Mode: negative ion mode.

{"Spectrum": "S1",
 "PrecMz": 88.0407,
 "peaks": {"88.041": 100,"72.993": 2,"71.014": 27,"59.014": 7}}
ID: Ion C3H6NO2-, likely [M-H]- of C3H7NO2; structure open. Estimated probability 0.79. Retention time: 19.0 min. Energy setting: 40.
Candidates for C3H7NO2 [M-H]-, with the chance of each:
  27% Alanine, CC(N)C(=O)O
  7% beta-Alanine, NCCC(=O)O
  66% not listed
Fragment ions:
  m/z 88.041 C3H6NO2- (precursor)
  m/z 71.014 C3H3O2-
  m/z 59.014 C2H3O2-

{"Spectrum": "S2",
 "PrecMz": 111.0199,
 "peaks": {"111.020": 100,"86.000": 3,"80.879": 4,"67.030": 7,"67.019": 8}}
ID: Composition C4H3N2O2-; not identified further. Retention time: 20.3 min. Energy setting: 40.

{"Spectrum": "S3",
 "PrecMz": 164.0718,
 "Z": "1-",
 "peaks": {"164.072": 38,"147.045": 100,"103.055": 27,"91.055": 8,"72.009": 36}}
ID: [M-H]- of C9H11NO2, probably Phenylalanine, NC(Cc1ccccc1)C(=O)O. Likely class: Carboxylic acids and derivatives. Estimated probability 0.74. Retention time: 19.5 min. Energy setting: 40.
Candidates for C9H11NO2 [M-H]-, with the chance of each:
  74% Phenylalanine, NC(Cc1ccccc1)C(=O)O
  26% not listed
Fragment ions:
  m/z 164.072 C9H10NO2- (precursor)
  m/z 147.045 C9H7O2-
  m/z 103.055 C8H7-
  m/z 91.055 C7H7- (piece *Cc1ccccc1)
  m/z 72.009 C2H2NO2-

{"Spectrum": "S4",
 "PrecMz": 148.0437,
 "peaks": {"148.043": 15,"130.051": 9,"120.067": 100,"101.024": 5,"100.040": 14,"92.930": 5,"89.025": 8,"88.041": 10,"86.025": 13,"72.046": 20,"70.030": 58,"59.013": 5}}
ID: Composition C5H10NO2S-; not identified further. Estimated probability 0.94. Retention time: 19.2 min. Energy setting: 40.
Fragment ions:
  m/z 148.043 C5H10NO2S- (precursor)
  m/z 100.040 C4H6NO2-
  m/z 88.041 C3H6NO2-
  m/z 86.025 C3H4NO2-
  m/z 72.046 C3H6NO-
  m/z 70.030 C3H4NO-
  m/z 59.013 C2H3O2-

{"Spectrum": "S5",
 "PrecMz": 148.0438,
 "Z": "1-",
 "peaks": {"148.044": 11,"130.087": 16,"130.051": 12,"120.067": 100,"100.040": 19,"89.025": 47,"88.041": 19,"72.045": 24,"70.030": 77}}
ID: Composition C5H10NO2S-; not identified further. Some main peaks are unassigned, so the spectrum may be mixed. Retention time: 20.4 min. Energy setting: 40.

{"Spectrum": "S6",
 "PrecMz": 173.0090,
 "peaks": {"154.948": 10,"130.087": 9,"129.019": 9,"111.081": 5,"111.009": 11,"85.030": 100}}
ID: [M-H]- of C6H6O6, probably Aconitic acid, O=C(O)C=C(CC(=O)O)C(=O)O. Likely class: Carboxylic acids and derivatives. A better scan would help confirm this. Estimated probability 0.74. Retention time: 20.3 min. Energy setting: 40.
Candidates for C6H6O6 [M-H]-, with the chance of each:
  74% Aconitic acid, O=C(O)C=C(CC(=O)O)C(=O)O
  26% not listed
Fragment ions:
  m/z 129.019 C5H5O4-
  m/z 111.009 C5H3O3-
  m/z 85.030 C4H5O2-

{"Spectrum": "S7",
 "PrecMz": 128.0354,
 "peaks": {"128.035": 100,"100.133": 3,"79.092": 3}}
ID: Composition C5H6NO3-; not identified further. A better scan would help confirm this. Retention time: 19.1 min. Energy setting: 40.

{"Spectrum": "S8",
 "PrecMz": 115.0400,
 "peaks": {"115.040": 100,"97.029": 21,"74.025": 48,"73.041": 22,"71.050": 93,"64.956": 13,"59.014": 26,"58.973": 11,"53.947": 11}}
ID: Ion C5H7O3-, likely [M-H]- of C5H8O3; structure open. A better scan would help confirm this. Estimated probability 0.92. Retention time: 20.0 min. Energy setting: 40.
Candidates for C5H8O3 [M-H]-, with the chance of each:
  25% 5-oxopentanoate, O=CCCCC(=O)O
  8% 3-hydroxypent-3-enoic acid, CC=C(O)CC(=O)O
  3% 4-hydroxypent-2-enoic acid, CC(O)C=CC(=O)O
  64% not listed
Fragment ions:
  m/z 115.040 C5H7O3- (precursor)
  m/z 97.029 C5H5O2-
  m/z 71.050 C4H7O-
  m/z 59.014 C2H3O2-

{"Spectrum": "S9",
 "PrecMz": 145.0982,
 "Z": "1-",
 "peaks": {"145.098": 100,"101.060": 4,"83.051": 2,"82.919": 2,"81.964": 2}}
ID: Ion C6H13N2O2-, likely [M-H]- of C6H14N2O2; structure open. Estimated probability 0.74. Retention time: 19.0 min. Energy setting: 40.
Candidates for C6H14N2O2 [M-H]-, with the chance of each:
  14% 2-(hydrazinylmethyl)pentanoic acid, CCCC(CNN)C(=O)O
  86% not listed
Fragment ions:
  m/z 145.098 C6H13N2O2- (precursor)
  m/z 101.060 C5H9O2-
  m/z 83.051 C5H7O-

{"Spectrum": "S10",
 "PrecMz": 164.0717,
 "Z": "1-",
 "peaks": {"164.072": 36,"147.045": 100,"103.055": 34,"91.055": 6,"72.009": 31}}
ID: [M-H]- of C9H11NO2, probably Phenylalanine, NC(Cc1ccccc1)C(=O)O. Estimated probability 0.74. Retention time: 18.9 min. Energy setting: 40.
Candidates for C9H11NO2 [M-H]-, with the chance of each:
  74% Phenylalanine, NC(Cc1ccccc1)C(=O)O
  26% not listed
Fragment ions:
  m/z 164.072 C9H10NO2- (precursor)
  m/z 147.045 C9H7O2-
  m/z 103.055 C8H7-
  m/z 91.055 C7H7- (piece *Cc1ccccc1)
  m/z 72.009 C2H2NO2-

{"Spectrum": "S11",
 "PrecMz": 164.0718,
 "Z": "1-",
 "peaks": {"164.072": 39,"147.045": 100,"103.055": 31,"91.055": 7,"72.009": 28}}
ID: [M-H]- of C9H11NO2, probably Phenylalanine, NC(Cc1ccccc1)C(=O)O. Likely class: Carboxylic acids and derivatives. Estimated probability 0.74. Retention time: 19.9 min. Energy setting: 40.
Candidates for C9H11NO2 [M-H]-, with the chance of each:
  74% Phenylalanine, NC(Cc1ccccc1)C(=O)O
  26% not listed
Fragment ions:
  m/z 164.072 C9H10NO2- (precursor)
  m/z 147.045 C9H7O2-
  m/z 103.055 C8H7-
  m/z 91.055 C7H7- (piece *Cc1ccccc1)
  m/z 72.009 C2H2NO2-

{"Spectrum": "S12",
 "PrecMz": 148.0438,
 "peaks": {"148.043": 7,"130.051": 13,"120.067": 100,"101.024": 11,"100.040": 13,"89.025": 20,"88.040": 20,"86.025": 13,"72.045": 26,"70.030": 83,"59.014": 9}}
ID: Composition C5H10NO2S-; not identified further. Likely class: Carboxylic acids and derivatives. Estimated probability 0.94. Retention time: 19.6 min. Energy setting: 40.
Fragment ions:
  m/z 148.043 C5H10NO2S- (precursor)
  m/z 100.040 C4H6NO2-
  m/z 88.040 C3H6NO2-
  m/z 86.025 C3H4NO2-
  m/z 72.045 C3H6NO-
  m/z 70.030 C3H4NO-
  m/z 59.014 C2H3O2-

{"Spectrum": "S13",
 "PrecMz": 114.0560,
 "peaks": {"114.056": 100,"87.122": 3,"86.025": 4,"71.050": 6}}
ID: Ion C5H8NO2-, likely [M-H]- of C5H9NO2; structure open. Estimated probability 0.89. Retention time: 19.2 min. Energy setting: 40.
Fragment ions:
  m/z 114.056 C5H8NO2- (precursor)
  m/z 86.025 C3H4NO2-
  m/z 71.050 C4H7O-

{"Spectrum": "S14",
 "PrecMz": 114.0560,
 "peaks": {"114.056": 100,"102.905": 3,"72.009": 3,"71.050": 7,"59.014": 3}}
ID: Ion C5H8NO2-, likely [M-H]- of C5H9NO2; structure open. Estimated probability 0.81. Retention time: 19.4 min. Energy setting: 40.
Fragment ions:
  m/z 114.056 C5H8NO2- (precursor)
  m/z 72.009 C2H2NO2-
  m/z 71.050 C4H7O-
  m/z 59.014 C2H3O2-

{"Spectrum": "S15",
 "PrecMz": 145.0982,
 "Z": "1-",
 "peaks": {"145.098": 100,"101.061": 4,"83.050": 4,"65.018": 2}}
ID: Ion C6H13N2O2-, likely [M-H]- of C6H14N2O2; structure open. Estimated probability 0.79. Retention time: 19.4 min. Energy setting: 40.
Candidates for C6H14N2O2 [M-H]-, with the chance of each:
  8% 2-(hydrazinylmethyl)pentanoic acid, CCCC(CNN)C(=O)O
  4% 2-(hydrazinylmethyl)-3-methylbutanoic acid, CC(C)C(CNN)C(=O)O
  88% not listed
Fragment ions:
  m/z 145.098 C6H13N2O2- (precursor)
  m/z 101.061 C5H9O2-
  m/z 83.050 C5H7O-

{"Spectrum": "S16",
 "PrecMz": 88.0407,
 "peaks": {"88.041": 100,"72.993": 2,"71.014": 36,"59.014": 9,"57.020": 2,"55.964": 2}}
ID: Ion C3H6NO2-, likely [M-H]- of C3H7NO2; structure open. Estimated probability 0.79. Retention time: 20.2 min. Energy setting: 40.
Candidates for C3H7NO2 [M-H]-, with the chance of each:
  27% Alanine, CC(N)C(=O)O
  7% beta-Alanine, NCCC(=O)O
  66% not listed
Fragment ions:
  m/z 88.041 C3H6NO2- (precursor)
  m/z 71.014 C3H3O2-
  m/z 59.014 C2H3O2-

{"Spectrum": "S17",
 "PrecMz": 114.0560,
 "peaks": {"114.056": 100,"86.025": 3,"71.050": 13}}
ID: Ion C5H8NO2-, likely [M-H]- of C5H9NO2; structure open. A better scan would help confirm this. Estimated probability 0.89. Retention time: 19.8 min. Energy setting: 40.
Candidates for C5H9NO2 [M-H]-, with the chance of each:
  29% Allylglycine, C=CCC(N)C(=O)O
  71% not listed
Fragment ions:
  m/z 114.056 C5H8NO2- (precursor)
  m/z 86.025 C3H4NO2-
  m/z 71.050 C4H7O-

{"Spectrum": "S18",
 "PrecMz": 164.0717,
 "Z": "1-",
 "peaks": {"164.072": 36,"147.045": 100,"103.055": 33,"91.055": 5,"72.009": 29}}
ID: [M-H]- of C9H11NO2, probably Phenylalanine, NC(Cc1ccccc1)C(=O)O. Likely class: Carboxylic acids and derivatives. Estimated probability 0.74. Retention time: 19.1 min. Energy setting: 40.
Candidates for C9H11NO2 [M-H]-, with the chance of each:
  74% Phenylalanine, NC(Cc1ccccc1)C(=O)O
  26% not listed
Fragment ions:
  m/z 164.072 C9H10NO2- (precursor)
  m/z 147.045 C9H7O2-
  m/z 103.055 C8H7-
  m/z 91.055 C7H7- (piece *Cc1ccccc1)
  m/z 72.009 C2H2NO2-

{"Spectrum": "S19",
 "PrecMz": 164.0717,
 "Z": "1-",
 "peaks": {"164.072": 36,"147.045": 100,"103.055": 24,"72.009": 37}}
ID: [M-H]- of C9H11NO2, probably Phenylalanine, NC(Cc1ccccc1)C(=O)O. Likely class: Carboxylic acids and derivatives. Estimated probability 0.75. Retention time: 20.3 min. Energy setting: 40.
Candidates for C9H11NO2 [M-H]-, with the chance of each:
  75% Phenylalanine, NC(Cc1ccccc1)C(=O)O
  25% not listed
Fragment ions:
  m/z 164.072 C9H10NO2- (precursor)
  m/z 147.045 C9H7O2-
  m/z 103.055 C8H7-
  m/z 72.009 C2H2NO2-

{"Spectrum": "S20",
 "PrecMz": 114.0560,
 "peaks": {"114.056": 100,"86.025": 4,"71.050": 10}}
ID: Ion C5H8NO2-, likely [M-H]- of C5H9NO2; structure open. A better scan would help confirm this. Estimated probability 0.90. Retention time: 19.0 min. Energy setting: 40.
Fragment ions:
  m/z 114.056 C5H8NO2- (precursor)
  m/z 86.025 C3H4NO2-
  m/z 71.050 C4H7O-

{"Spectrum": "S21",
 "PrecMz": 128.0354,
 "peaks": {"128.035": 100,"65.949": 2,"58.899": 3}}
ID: Composition C5H6NO3-; not identified further. A better scan would help confirm this. Retention time: 19.5 min. Energy setting: 40.

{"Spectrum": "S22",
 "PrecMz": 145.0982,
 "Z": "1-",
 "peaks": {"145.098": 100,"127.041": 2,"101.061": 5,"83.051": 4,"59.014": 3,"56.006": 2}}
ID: Ion C6H13N2O2-, likely [M-H]- of C6H14N2O2; structure open. Estimated probability 0.88. Retention time: 20.2 min. Energy setting: 40.
Fragment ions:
  m/z 145.098 C6H13N2O2- (precursor)
  m/z 101.061 C5H9O2-
  m/z 83.051 C5H7O-
  m/z 59.014 C2H3O2-

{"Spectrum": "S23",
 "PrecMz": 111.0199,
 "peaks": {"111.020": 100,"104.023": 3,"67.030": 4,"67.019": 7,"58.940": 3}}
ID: Composition C4H3N2O2-; not identified further. Retention time: 19.9 min. Energy setting: 40.

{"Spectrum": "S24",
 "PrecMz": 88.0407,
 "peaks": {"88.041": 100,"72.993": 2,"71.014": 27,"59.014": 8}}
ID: Ion C3H6NO2-, likely [M-H]- of C3H7NO2; structure open. Estimated probability 0.79. Retention time: 19.4 min. Energy setting: 40.
Candidates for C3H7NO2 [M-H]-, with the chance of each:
  27% Alanine, CC(N)C(=O)O
  7% beta-Alanine, NCCC(=O)O
  66% not listed
Fragment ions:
  m/z 88.041 C3H6NO2- (precursor)
  m/z 71.014 C3H3O2-
  m/z 59.014 C2H3O2-

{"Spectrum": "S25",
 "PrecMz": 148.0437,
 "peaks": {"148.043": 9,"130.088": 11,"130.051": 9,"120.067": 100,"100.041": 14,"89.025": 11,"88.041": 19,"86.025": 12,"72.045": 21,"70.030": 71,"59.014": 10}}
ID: Composition C5H10NO2S-; not identified further. Likely class: Carboxylic acids and derivatives. Estimated probability 0.94. Retention time: 20.0 min. Energy setting: 40.
Fragment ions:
  m/z 148.043 C5H10NO2S- (precursor)
  m/z 100.041 C4H6NO2-
  m/z 88.041 C3H6NO2-
  m/z 86.025 C3H4NO2-
  m/z 72.045 C3H6NO-
  m/z 70.030 C3H4NO-
  m/z 59.014 C2H3O2-

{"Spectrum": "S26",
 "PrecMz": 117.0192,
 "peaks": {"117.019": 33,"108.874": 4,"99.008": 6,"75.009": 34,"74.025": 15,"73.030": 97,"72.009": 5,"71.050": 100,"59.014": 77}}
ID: Composition C4H5O4-; not identified further. Estimated probability 1.00. The spectrum may be mixed. Retention time: 20.2 min. Energy setting: 40.
Fragment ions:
  m/z 117.019 C4H5O4- (precursor)
  m/z 99.008 C4H3O3-
  m/z 75.009 C2H3O3-
  m/z 73.030 C3H5O2-
  m/z 59.014 C2H3O2-

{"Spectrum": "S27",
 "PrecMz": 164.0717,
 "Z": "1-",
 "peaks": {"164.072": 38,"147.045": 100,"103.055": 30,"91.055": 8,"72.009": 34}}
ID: [M-H]- of C9H11NO2, probably Phenylalanine, NC(Cc1ccccc1)C(=O)O. Likely class: Carboxylic acids and derivatives. Estimated probability 0.74. Retention time: 19.3 min. Energy setting: 40.
Candidates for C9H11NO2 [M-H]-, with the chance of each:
  74% Phenylalanine, NC(Cc1ccccc1)C(=O)O
  26% not listed
Fragment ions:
  m/z 164.072 C9H10NO2- (precursor)
  m/z 147.045 C9H7O2-
  m/z 103.055 C8H7-
  m/z 91.055 C7H7- (piece *Cc1ccccc1)
  m/z 72.009 C2H2NO2-

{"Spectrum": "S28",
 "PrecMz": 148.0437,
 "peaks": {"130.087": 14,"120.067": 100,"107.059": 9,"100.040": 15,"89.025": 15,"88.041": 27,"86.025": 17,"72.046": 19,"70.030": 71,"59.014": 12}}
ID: Composition C5H10NO2S-; not identified further. Estimated probability 0.94. Retention time: 19.8 min. Energy setting: 40.
Fragment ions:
  m/z 100.040 C4H6NO2-
  m/z 88.041 C3H6NO2-
  m/z 86.025 C3H4NO2-
  m/z 72.046 C3H6NO-
  m/z 70.030 C3H4NO-
  m/z 59.014 C2H3O2-

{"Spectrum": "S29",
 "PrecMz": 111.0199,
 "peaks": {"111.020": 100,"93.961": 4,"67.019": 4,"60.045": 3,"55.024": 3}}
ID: Composition C4H3N2O2-; not identified further. Retention time: 19.7 min. Energy setting: 40.

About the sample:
Sample origin: Mus musculus
Mass spectrometer: Thermo Q Exactive Orbitrap
Study design: Untargeted metabolomics of mouse tumor antigen-specific OT-1 T cells with chronic ATF4 expression, comparing two genotypes with four biological replicates each. The study examines how sustained ATF4 activity alters T cell mitochondrial and TCA cycle metabolism.
Sample metadata: extract: 80% methanol; material: T cells; chromatography: HILIC; XBridge Amide (100 x 4.6mm,3.5um)
Accession: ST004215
